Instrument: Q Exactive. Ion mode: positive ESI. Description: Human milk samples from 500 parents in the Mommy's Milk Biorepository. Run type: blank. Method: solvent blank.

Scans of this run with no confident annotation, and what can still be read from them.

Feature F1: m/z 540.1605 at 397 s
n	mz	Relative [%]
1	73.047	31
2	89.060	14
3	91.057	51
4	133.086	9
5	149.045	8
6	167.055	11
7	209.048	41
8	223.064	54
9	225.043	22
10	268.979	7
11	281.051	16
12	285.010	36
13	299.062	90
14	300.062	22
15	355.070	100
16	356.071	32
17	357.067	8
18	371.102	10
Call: By mass alone: 133.086 C6H13O3+, 89.060 C4H9O2+.

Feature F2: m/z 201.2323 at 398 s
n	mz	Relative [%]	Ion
1	55.890	2
2	69.004	2
3	69.916	2
4	72.081	3
5	86.096	13	C5H12N+
6	88.989	2
7	95.086	2
8	97.964	2
9	100.112	4
10	114.115	5
11	116.107	3
12	128.143	100	C8H18N+ (C4H11N lost)
13	129.147	11
14	131.974	3
15	160.076	2
16	184.097	2
17	184.133	3
18	201.233	4	C12H29N2+ (precursor)
Call: Likely formula C12H28N2 ([M+H]+, ion C12H29N2+). Likely class: Organonitrogen compounds.
Possible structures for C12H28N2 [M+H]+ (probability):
- N,N,N',N'-tetraethylbutane-1,4-diamine, CCN(CC)CCCCN(CC)CC (24%)
- other (76%)

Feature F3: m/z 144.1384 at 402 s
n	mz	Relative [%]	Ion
1	55.055	2
2	58.066	3
3	62.930	2
4	71.049	2
5	72.081	10	C4H10N+ (C4H8O lost)
6	74.097	2
7	86.097	1
8	96.044	2
9	98.060	5
10	98.096	3
11	100.112	100	C6H14N+ (C2H4O lost)
12	101.115	2
13	103.956	4
14	114.115	2
15	116.972	2
16	121.966	20
17	126.055	2
18	144.138	32	C8H18NO+ (precursor)
Call: Likely formula C8H17NO ([M+H]+, ion C8H18NO+).

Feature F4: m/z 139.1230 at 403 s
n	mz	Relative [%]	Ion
1	70.065	3	C4H8N+ (C4H7N lost)
2	72.081	2	C4H10N+ (C4H5N lost)
3	73.029	1
4	74.097	6	C4H12N+ (C4H3N lost)
5	94.065	4	C6H8N+ (C2H7N lost)
6	96.081	2	C6H10N+ (C2H5N lost)
7	97.076	5	C5H9N2+ (C3H6 lost)
8	98.071	4
9	98.097	9	C6H12N+ (C2H3N lost)
10	99.055	1
11	111.092	6	C6H11N2+ (C2H4 lost)
12	113.964	1
13	116.972	5
14	121.040	2
15	121.076	2
16	122.060	2
17	122.071	2
18	139.123	100	C8H15N2+ (precursor)
Call: Best ion formula, uncertain: C8H15N2+.

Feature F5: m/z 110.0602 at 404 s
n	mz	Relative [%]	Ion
1	55.055	3	C4H7+ (C2HNO lost)
2	65.039	1	C5H5+ (CH3NO lost)
3	68.050	1	C4H6N+ (C2H2O lost)
4	69.045	3
5	69.070	2
6	70.065	9
7	80.050	1	C5H6N+ (CH2O lost)
8	81.034	1	C5H5O+ (CH3N lost)
9	82.065	6	C5H8N+ (CO lost)
10	83.049	4	C5H7O+ (HCN lost)
11	83.061	1
12	87.004	2
13	88.004	2
14	90.072	1
15	93.045	3
16	97.010	2
17	108.042	1
18	110.060	100	C6H8NO+ (precursor)
Call: Best ion formula, uncertain: C6H8NO+.

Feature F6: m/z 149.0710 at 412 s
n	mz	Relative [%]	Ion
1	67.030	7	C3H3N2+ (C5H6O lost)
2	79.925	5
3	80.050	9	C5H6N+ (C3H3NO lost)
4	108.044	91	C6H6NO+ (C2H3N lost)
5	126.055	100
6	127.059	6
7	131.060	11	C8H7N2+ (H2O lost)
8	149.071	69	C8H9N2O+ (precursor)
Call: Composition C8H9N2O+; not identified further.

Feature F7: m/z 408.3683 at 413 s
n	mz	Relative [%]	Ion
1	53.039	7	C4H5+
2	72.005	5
3	72.942	6
4	74.875	6
5	75.905	6
6	84.906	6
7	89.060	83
8	107.070	7	C4H11O3+
9	133.086	44
10	151.097	13	C6H15O4+
11	158.842	7
12	169.113	7
13	185.121	7
14	188.040	8
15	195.123	100	C8H19O5+
16	204.875	8
17	318.781	7
18	399.341	7
Call: [M+NH4]+ of C22H46O5; a weak lead is 2-[2-[2-(2-tetradecoxyethoxy)ethoxy]ethoxy]ethanol, CCCCCCCCCCCCCCOCCOCCOCCOCCO or something close to it. A better scan would help confirm this.
Possible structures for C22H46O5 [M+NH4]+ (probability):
- 2-[2-[2-(2-tetradecoxyethoxy)ethoxy]ethoxy]ethanol, CCCCCCCCCCCCCCOCCOCCOCCOCCO (59%)
- other (41%)

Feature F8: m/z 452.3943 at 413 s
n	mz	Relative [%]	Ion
1	50.984	5
2	73.962	5
3	89.060	100
4	118.881	6
5	133.086	65
6	177.112	8
7	195.122	8	C8H19O5+
8	226.804	7
9	239.149	49	C10H23O6+
10	257.118	6
11	369.320	7
Call: Likely CCCCCCCCCCCCCCOCCOCCOCCOCCOCCO or a close isomer (C24H50O6, [M+NH4]+). Likely class: Organooxygen compounds.
Possible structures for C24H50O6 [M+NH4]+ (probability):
- CCCCCCCCCCCCCCOCCOCCOCCOCCOCCO (73%)
- other (27%)

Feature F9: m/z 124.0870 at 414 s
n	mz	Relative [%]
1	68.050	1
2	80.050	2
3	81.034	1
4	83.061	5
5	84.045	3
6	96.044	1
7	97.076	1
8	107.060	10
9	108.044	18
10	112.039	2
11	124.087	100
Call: Likely formula C6H9N3 ([M+H]+, ion C6H10N3+).

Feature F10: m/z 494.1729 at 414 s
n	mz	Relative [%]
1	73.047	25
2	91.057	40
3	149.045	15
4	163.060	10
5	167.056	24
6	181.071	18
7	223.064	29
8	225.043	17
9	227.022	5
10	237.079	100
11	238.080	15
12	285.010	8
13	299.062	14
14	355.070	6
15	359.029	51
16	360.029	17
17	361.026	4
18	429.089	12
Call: Reads as siloxane background ion.

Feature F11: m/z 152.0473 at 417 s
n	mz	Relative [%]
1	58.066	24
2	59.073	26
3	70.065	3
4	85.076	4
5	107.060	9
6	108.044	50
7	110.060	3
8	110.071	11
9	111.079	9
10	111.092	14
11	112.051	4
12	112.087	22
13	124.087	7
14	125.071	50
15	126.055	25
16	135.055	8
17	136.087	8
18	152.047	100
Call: Best ion formula, uncertain: C6H11KNO+. This ion alone may not settle the call. Some main peaks are unassigned, so the spectrum may be mixed.

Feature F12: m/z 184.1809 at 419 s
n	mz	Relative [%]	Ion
1	70.065	16	C4H8N+
2	72.081	100	C4H10N+
3	96.081	14	C6H10N+ (C4H12N2 lost)
4	98.097	18	C6H12N+ (C4H10N2 lost)
5	113.107	93	C6H13N2+ (C4H9N lost)
6	114.091	57
7	114.956	30
8	115.964	16
9	116.972	23
10	117.980	40
11	126.055	12
12	132.967	9
13	139.123	12	C8H15N2+ (C2H7N lost)
14	141.139	30	C8H17N2+ (C2H5N lost)
15	149.071	13
16	161.970	9
17	167.082	20
18	184.181	13	C10H22N3+ (precursor)
Call: Best ion formula, uncertain: C10H22N3+.
Possible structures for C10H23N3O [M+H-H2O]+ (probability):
- N-[4-(4-aminobutylamino)butyl]acetamide, CC(=O)NCCCCNCCCCN (10%)
- other (90%)

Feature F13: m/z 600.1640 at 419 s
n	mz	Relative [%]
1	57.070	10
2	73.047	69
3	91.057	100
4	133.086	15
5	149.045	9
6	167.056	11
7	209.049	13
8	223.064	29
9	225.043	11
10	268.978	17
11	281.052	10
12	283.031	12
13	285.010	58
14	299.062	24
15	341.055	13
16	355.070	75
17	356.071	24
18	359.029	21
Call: By mass alone: 133.086 C6H13O3+, 57.070 C4H9+.

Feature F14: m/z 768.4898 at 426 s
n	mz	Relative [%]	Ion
1	57.070	18	C4H9+
2	67.055	21	C5H7+
3	81.070	23	C6H9+
4	83.086	13	C6H11+
5	93.070	33	C7H9+
6	95.086	17	C7H11+
7	109.101	14	C8H13+
8	111.081	39	C7H11O+
9	121.101	46	C9H13+
10	125.060	15	C7H9O2+
11	125.096	12	C8H13O+
12	143.070	41	C7H11O3+
13	167.107	100	C10H15O2+
14	181.122	33	C11H17O2+
15	184.073	20	C9H12O4+•
16	185.117	64	C10H17O3+
17	199.133	14	C11H19O3+
18	369.228	13	C20H33O6+
Call: Likely Monactin, CCC1CC2CCC(O2)C(C)C(=O)OC(C)CC2CCC(O2)C(C)C(=O)OC(C)CC2CCC(O2)C(C)C(=O)OC(C)CC2CCC(O2)C(C)C(=O)O1 (C41H66O12, [M+NH4]+). Likely class: Macrolides and analogues.
Possible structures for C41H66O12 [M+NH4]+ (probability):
- Monactin, CCC1CC2CCC(O2)C(C)C(=O)OC(C)CC2CCC(O2)C(C)C(=O)OC(C)CC2CCC(O2)C(C)C(=O)OC(C)CC2CCC(O2)C(C)C(=O)O1 (87%)
- other (13%)

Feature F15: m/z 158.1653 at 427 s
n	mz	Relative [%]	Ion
1	59.061	5	C2H7N2+ (C6H13N lost)
2	70.066	14	C4H8N+ (C4H12N2 lost)
3	72.081	100	C4H10N+ (C4H10N2 lost)
4	73.029	3
5	86.084	3
6	87.055	25
7	87.092	4
8	90.977	17
9	96.081	3
10	98.097	38	C6H12N+ (C2H8N2 lost)
11	100.076	3
12	100.112	7	C6H14N+ (C2H6N2 lost)
13	113.107	5	C6H13N2+ (C2H7N lost)
14	114.091	10
15	115.123	15	C6H15N2+ (C2H5N lost)
16	116.107	13
17	141.139	9	C8H17N2+ (NH3 lost)
18	158.165	3	C8H20N3+ (precursor)
Call: Likely formula C8H19N3 ([M+H]+, ion C8H20N3+).

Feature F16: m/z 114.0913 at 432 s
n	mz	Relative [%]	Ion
1	55.055	10	C4H7+ (C2H5NO lost)
2	56.050	34	C3H6N+ (C3H6O lost)
3	58.066	11	C3H8N+ (C3H4O lost)
4	59.061	11
5	67.030	11
6	69.045	13
7	70.065	51	C4H8N+ (C2H4O lost)
8	71.061	9
9	72.081	71	C4H10N+ (C2H2O lost)
10	73.076	100
11	74.060	7	C3H8NO+ (C3H4 lost)
12	74.097	99
13	85.076	7
14	86.060	9	C4H8NO+ (C2H4 lost)
15	96.081	46	C6H10N+ (H2O lost)
16	97.076	41
17	98.097	10
18	114.091	83	C6H12NO+ (precursor)
Call: Likely formula C6H11NO ([M+H]+, ion C6H12NO+).

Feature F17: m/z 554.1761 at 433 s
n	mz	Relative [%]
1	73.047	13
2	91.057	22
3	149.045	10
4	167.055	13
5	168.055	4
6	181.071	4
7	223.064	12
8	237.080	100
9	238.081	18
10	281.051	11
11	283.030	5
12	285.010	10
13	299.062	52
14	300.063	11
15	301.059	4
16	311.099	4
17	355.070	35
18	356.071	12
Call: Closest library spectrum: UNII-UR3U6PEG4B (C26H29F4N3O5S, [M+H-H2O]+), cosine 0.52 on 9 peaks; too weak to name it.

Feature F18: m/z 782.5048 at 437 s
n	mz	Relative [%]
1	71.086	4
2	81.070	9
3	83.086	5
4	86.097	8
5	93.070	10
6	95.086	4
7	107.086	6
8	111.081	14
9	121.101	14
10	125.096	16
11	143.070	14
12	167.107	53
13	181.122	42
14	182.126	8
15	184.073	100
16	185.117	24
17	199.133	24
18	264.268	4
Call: By mass alone: 143.070 C7H11O3+, 125.096 C8H13O+, 121.101 C9H13+, 111.081 C7H11O+, 107.086 C8H11+, 93.070 C7H9+, 86.097 C5H12N+, 81.070 C6H9+.

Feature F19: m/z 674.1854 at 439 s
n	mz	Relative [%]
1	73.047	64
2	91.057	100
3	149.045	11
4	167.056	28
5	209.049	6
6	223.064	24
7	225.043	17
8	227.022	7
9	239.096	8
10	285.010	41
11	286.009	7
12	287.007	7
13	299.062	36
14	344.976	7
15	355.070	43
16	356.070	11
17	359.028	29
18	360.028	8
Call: Reads as siloxane background ion.

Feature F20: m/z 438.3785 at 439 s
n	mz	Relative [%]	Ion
1	57.070	4	C4H9+
2	60.045	8
3	71.086	6	C5H11+
4	89.060	100
5	104.929	4
6	107.071	4	C4H11O3+
7	133.086	46
8	166.916	4
9	177.113	11
10	233.903	5
11	238.984	5
12	239.150	24	C10H23O6+
13	262.268	4
14	276.039	4
15	324.736	6
16	367.860	5
17	387.001	5
18	433.296	6
Call: Likely formula C23H48O6 ([M+NH4]+, ion C23H52NO6+). Likely class: Organooxygen compounds.
Possible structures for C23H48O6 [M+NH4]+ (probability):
- 2-[2-[2-[2-(2-tridecoxyethoxy)ethoxy]ethoxy]ethoxy]ethanol, CCCCCCCCCCCCCOCCOCCOCCOCCOCCO (19%)
- CCCCCCCCCCCC(C)OCCOCCOCCOCCOCCO (in silico) (13%)
- other (68%)

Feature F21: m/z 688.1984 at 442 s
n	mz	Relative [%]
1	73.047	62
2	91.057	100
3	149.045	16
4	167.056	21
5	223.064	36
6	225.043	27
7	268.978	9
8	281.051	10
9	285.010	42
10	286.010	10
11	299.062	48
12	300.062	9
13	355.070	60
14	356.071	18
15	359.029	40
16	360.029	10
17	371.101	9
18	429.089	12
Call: Reads as siloxane background ion.

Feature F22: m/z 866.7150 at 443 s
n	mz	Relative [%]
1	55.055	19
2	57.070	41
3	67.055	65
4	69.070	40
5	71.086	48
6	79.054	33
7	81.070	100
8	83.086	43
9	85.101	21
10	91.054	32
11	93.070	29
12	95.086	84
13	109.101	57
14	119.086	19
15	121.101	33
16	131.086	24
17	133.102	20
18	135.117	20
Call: By mass alone: 135.117 C10H15+, 133.102 C10H13+, 131.086 C10H11+, 121.101 C9H13+, 119.086 C9H11+, 109.101 C8H13+, 95.086 C7H11+, 93.070 C7H9+, 91.054 C7H7+, 85.101 C6H13+, 83.086 C6H11+, 81.070 C6H9+, 79.054 C6H7+, 71.086 C5H11+, 69.070 C5H9+, 67.055 C5H7+, 57.070 C4H9+, 55.055 C4H7+. Commonly read as 91.054 (benzyl or tropylium), though other structures fit.

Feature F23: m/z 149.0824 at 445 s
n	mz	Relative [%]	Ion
1	67.029	100	C3H3N2+ (C4H6N2 lost)
2	68.033	4
3	68.050	5	C4H6N+ (C3H3N3 lost)
4	69.045	2
5	81.045	2
6	107.060	5	C6H7N2+ (CH2N2 lost)
7	108.044	12
8	108.068	29	C6H8N2+•
9	109.072	2
10	109.076	4	C6H9N2+ (CN2 lost)
11	110.071	5	C5H8N3+ (C2HN lost)
12	110.084	2
13	111.079	4
14	122.071	15	C6H8N3+ (HCN lost)
15	126.055	11
16	133.076	2
17	140.082	5
18	149.082	17	C7H9N4+ (precursor)
Call: Likely formula C7H8N4 ([M+H]+, ion C7H9N4+).
Possible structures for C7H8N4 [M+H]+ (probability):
- (2,6-dimethylpyrimidin-4-yl)cyanamide, Cc1cc(NC#N)nc(C)n1 (14%)
- 5,7-dimethyl-[1,2,4]triazolo[1,5-a]pyrimidine, Cc1cc(C)n2ncnc2n1 (10%)
- 5,7-dimethyl-[1,2,4]triazolo[4,3-c]pyrimidine, Cc1cc2nncn2c(C)n1 (5%)
- 5,7-Dimethyl-[1,2,4]triazolo[4,3-a]pyrimidine, Cc1cc(C)n2cnnc2n1 (3%)
- other (68%)

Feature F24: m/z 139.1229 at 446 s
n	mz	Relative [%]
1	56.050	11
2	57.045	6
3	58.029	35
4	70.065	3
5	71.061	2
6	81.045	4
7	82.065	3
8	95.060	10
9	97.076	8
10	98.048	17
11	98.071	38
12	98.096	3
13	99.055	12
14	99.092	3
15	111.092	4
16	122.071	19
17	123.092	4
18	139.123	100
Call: Best ion formula, uncertain: C8H15N2+. This spectrum alone may not be enough to confirm it.

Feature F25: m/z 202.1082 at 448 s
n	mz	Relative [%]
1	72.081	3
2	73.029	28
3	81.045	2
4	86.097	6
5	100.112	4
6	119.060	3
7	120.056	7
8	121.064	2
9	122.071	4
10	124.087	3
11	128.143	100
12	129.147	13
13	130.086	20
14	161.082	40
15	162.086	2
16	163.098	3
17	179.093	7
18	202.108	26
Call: Best ion formula, uncertain: C9H16NO4+. A better scan would help confirm this.
